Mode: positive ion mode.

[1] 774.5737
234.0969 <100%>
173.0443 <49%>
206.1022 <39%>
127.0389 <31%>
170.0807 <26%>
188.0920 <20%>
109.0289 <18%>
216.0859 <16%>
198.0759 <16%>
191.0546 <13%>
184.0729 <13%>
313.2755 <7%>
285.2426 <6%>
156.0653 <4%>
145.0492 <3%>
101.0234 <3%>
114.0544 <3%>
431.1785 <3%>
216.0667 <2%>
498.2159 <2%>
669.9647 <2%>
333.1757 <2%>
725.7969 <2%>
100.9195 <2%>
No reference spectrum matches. No formula scored well. Small ions: 127.0389 C6H7O3+, 109.0289 C6H5O2+. It comes off at 7.4 min.

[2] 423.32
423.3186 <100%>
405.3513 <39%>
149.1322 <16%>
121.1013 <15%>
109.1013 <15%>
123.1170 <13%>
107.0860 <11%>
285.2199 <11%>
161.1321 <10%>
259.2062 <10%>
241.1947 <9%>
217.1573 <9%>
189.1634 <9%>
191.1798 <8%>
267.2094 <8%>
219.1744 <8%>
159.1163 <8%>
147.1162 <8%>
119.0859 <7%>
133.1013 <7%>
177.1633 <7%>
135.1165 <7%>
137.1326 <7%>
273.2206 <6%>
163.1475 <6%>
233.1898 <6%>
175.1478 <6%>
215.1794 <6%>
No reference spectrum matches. No formula scored well. Small ions: 163.1475 C12H19+, 161.1321 C12H17+, 159.1163 C12H15+, 149.1322 C11H17+, 147.1162 C11H15+, 137.1326 C10H17+, 135.1165 C10H15+, 133.1013 C10H13+, 123.1170 C9H15+, 119.0859 C9H11+, 109.1013 C8H13+, 107.0860 C8H11+. It comes off at 7.4 min.

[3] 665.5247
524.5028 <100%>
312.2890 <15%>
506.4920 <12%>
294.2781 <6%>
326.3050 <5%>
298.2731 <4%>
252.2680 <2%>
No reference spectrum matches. No formula scored well. It comes off at 7.3 min.

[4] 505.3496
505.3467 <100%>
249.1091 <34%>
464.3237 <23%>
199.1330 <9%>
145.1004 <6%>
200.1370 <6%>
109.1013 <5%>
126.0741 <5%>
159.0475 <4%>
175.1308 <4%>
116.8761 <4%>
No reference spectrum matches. No formula scored well. Small ions: 145.1004 C11H13+, 109.1013 C8H13+. It comes off at 7.2 min.

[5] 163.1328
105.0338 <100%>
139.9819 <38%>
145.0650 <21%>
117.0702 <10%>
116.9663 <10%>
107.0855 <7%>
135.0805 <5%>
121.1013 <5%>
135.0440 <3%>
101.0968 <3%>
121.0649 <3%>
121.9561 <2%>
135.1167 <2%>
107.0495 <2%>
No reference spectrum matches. No formula scored well. It comes off at 7.2 min.

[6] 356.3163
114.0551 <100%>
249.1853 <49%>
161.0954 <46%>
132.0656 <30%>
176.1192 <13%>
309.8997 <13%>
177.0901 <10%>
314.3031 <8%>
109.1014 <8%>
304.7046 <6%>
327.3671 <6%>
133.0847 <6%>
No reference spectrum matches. No formula scored well. Small ions: 132.0656 C5H10NO3+, 114.0551 C5H8NO2+, 109.1014 C8H13+. It comes off at 7.3 min.

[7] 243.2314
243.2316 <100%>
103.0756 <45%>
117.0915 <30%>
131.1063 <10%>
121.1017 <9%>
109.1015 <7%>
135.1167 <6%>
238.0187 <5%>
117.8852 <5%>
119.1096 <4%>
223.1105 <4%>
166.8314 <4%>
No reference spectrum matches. No formula scored well. Small ions: 117.0915 C6H13O2+, 103.0756 C5H11O2+. It comes off at 7.3 min.

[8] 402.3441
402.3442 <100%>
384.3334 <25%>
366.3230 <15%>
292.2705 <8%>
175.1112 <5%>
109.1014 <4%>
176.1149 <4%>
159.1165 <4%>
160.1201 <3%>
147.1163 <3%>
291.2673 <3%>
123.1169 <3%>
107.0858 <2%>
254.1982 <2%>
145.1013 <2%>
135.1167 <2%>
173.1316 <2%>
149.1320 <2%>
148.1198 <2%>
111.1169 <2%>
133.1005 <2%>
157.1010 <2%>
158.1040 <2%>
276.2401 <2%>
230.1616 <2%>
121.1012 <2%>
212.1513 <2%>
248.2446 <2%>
Ion formula C27H45O2+; adduct and structure open. The selected precursor is its M+1 isotope peak. It comes off at 7.4 min.

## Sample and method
Listed for the study as a whole: Homo sapiens, Felis catus
MS platform: qExactive
Extract: 70% methanol swab extract
Method: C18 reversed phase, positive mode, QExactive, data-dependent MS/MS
Study: Fermentation Festival Samples GNPS
Tags: Fermentation
